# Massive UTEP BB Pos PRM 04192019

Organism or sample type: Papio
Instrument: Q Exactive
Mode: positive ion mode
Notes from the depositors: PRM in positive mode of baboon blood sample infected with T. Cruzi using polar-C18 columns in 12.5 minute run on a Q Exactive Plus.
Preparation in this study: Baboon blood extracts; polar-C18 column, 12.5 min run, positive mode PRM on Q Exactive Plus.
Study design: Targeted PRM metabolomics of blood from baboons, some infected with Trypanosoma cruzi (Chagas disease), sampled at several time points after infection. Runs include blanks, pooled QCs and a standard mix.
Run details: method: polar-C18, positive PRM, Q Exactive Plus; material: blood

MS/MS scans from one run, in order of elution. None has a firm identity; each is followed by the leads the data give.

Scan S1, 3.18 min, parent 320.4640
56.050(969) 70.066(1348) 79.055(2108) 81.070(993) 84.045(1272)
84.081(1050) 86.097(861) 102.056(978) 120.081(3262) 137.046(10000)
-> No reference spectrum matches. Formula: undetermined. Low-mass fragments fit 120.081 C8H10N+, 102.056 C4H8NO2+, 86.097 C5H12N+, 84.081 C5H10N+, 84.045 C4H6NO+, 81.070 C6H9+, 79.055 C6H7+, 70.066 C4H8N+, 56.050 C3H6N+.

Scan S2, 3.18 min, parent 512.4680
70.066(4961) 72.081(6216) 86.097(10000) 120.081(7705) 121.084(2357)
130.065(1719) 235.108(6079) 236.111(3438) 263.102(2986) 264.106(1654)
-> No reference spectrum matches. Formula candidates: C31H62NO4+ (55% of fragment height). Low-mass fragments fit 120.081 C8H10N+, 86.097 C5H12N+, 72.081 C4H10N+, 70.066 C4H8N+.

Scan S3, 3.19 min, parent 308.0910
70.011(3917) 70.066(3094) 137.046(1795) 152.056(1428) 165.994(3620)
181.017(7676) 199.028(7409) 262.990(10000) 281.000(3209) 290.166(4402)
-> Ion formula probably C17H11N5Na+. This scan alone may not settle the call.

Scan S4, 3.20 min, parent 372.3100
70.066(5542)(C4H8N+) 72.081(4746)(C4H10N+) 84.045(2812)(C4H6NO+) 84.081(3428)(C5H10N+) 86.097(2664)(C5H12N+)
116.071(1094)(C5H10NO2+) 120.081(6455)(C8H10N+) 129.102(1133) 140.068(10000) 346.156(1855)
-> Ion formula probably C21H42NO4+. This scan alone may not settle the call. (p = 0.69)

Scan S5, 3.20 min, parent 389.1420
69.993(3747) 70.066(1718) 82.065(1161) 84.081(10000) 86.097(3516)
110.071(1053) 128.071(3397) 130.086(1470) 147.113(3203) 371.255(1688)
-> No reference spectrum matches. Formula: undetermined. Low-mass fragments fit 86.097 C5H12N+, 84.081 C5H10N+, 82.065 C5H8N+, 70.066 C4H8N+.

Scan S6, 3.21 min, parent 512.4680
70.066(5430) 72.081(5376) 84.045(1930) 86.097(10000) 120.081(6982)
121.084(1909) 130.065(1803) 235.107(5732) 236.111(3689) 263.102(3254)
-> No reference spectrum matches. Formula: undetermined. Low-mass fragments fit 130.065 C9H8N+, 120.081 C8H10N+, 86.097 C5H12N+, 84.045 C4H6NO+, 72.081 C4H10N+, 70.066 C4H8N+.

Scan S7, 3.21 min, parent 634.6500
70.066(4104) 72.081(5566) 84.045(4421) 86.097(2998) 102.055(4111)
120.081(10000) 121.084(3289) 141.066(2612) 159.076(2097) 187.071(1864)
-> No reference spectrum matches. Formula candidates: C42H84NO2+ (62% of fragment height). Low-mass fragments fit 120.081 C8H10N+, 102.055 C4H8NO2+, 86.097 C5H12N+, 84.045 C4H6NO+, 72.081 C4H10N+, 70.066 C4H8N+.

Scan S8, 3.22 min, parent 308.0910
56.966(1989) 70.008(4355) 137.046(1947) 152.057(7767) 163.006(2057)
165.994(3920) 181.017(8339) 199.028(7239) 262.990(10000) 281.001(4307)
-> Reads as metal adduct ion. (p = 0.62)
